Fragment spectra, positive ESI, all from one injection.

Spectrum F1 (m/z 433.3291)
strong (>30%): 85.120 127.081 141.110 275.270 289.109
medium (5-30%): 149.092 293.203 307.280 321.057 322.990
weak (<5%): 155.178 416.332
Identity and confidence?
Ion formula probably C27H45O4+. This ion alone may not settle the call. Some main peaks are unassigned, so the spectrum may be mixed. RT 5322 s.

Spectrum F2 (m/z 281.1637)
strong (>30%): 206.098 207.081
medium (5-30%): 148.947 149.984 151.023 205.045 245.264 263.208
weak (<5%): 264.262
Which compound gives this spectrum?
Ion formula probably C18H21N2O+. RT 5355 s.

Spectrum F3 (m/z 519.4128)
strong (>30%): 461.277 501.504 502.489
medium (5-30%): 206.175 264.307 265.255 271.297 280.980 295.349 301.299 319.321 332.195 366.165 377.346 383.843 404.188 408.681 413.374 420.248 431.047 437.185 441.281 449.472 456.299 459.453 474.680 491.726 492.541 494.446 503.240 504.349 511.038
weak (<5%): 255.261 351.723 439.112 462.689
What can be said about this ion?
Ion formula probably C31H55N2O4+. This ion alone may not settle the call. Some main peaks are unassigned, so the spectrum may be mixed. RT 5163 s.

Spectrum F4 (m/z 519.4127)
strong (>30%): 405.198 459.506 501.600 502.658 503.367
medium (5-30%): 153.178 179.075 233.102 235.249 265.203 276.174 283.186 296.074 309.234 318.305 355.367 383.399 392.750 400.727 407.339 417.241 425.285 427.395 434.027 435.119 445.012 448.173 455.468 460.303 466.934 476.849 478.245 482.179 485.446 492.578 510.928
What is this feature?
Ion formula probably C31H55N2O4+. This ion alone may not settle the call. RT 5291 s.

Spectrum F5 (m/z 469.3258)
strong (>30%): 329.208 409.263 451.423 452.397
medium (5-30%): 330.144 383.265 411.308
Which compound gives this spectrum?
Ion formula probably C28H46NaO4+. This ion alone may not settle the call. RT 4722 s.

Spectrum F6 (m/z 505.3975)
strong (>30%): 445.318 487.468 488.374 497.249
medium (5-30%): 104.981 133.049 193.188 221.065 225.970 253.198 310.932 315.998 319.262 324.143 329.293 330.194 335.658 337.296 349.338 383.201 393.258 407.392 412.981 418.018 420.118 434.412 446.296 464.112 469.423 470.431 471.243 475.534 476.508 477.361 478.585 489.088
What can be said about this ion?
Ion formula probably C30H53N2O4+. RT 4999 s.

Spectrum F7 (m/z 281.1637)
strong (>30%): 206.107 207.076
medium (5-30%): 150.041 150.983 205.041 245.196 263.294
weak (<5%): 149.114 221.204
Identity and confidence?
Ion formula probably C18H21N2O+. A better scan would help confirm this. Some main peaks are unassigned, so the spectrum may be mixed. RT 4778 s.

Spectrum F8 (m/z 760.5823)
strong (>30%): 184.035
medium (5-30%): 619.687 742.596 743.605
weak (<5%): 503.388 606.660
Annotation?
Tentatively the lipid PA 39:2 (C42H79O8P, [M+NH4]+). (p = 0.68). RT 5197 s.
Annotated peaks: 184.035 C8H8O5+•

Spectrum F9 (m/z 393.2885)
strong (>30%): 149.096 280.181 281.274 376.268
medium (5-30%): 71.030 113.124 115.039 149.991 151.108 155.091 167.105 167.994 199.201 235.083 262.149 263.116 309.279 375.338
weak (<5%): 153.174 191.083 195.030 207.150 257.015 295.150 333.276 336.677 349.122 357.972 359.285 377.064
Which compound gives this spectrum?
Fragments with one fitting formula: 155.091 C6H11N4O+, 149.096 C10H13O+, 115.039 C5H7O3+. RT 5260 s.

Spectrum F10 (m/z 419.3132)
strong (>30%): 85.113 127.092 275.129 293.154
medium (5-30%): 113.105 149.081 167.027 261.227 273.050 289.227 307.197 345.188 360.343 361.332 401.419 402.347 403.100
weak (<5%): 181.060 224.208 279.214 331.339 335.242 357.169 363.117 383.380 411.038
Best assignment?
Ion formula probably C26H43O4+. A better scan would help confirm this. Some main peaks are unassigned, so the spectrum may be mixed. RT 4846 s.

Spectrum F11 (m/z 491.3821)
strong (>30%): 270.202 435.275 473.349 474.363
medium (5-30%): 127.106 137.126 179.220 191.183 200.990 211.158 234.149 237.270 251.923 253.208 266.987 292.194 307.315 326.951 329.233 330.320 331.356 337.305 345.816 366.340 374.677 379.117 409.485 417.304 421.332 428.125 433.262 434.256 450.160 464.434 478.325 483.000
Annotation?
Ion formula probably C29H51N2O4+. RT 5332 s.

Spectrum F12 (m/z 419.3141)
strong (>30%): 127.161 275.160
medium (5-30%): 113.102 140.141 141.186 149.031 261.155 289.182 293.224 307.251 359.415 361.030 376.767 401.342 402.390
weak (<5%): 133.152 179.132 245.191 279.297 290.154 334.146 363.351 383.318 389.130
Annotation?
Ion formula probably C26H43O4+. A better scan would help confirm this. Some main peaks are unassigned, so the spectrum may be mixed. RT 5406 s.

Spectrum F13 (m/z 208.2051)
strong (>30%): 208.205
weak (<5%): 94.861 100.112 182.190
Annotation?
Likely formula C14H25N ([M+H]+, ion C14H26N+). (p = 0.71). RT 5136 s.
Annotated peaks: 208.205 precursor; 182.190 C12H24N+; 100.112 C6H14N+

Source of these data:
Source: Homo sapiens
MS platform: LTQ Orbitrap Velos
Preparation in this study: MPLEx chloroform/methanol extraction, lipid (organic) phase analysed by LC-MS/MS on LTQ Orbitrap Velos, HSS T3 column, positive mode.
Time: 36 h
Treatment: mock infection
Material: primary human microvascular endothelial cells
Extract: MPLEx chloroform phase (lipids)
Method: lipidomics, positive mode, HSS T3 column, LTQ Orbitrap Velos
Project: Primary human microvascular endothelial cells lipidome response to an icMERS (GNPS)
Keywords: omics, lipidomics, MERS-CoV
